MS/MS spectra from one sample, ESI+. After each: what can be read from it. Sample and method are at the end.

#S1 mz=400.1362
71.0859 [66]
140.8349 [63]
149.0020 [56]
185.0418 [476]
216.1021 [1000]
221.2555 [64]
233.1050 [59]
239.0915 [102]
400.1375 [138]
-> Ranked ion formulas (unconfirmed): C19H23NNaO7+, score 0.65. Top candidate: [M+Na]+ of C19H23NO7. Under C19H23NNaO7+: assigned ions: 239.0915 C12H15O5+, 216.1021 C13H14NO2+, 185.0418 C6H10NaO5+, 71.0859 C5H11+. tR 3.8 min.

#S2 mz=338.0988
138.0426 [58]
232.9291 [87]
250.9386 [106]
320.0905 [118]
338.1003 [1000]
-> Ion formula probably C17H17NNaO5+. Another ion of the same compound would help confirm this. tR 3.9 min.

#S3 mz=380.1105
284.0909 [79] C16H14NO4+ (loss of C3H5NaO2)
312.1223 [1000] C18H18NO4+ (loss of CHNaO2)
313.1260 [104]
334.1046 [664] C18H17NNaO4+ (loss of CH2O2)
335.1076 [89]
380.1092 [35] C19H19NNaO6+ precursor
-> Ion C19H19NNaO6+, likely [M+Na]+ of C19H19NO6; structure open. Another ion of the same compound would help confirm this. Confidence 0.82. tR 4.2 min.
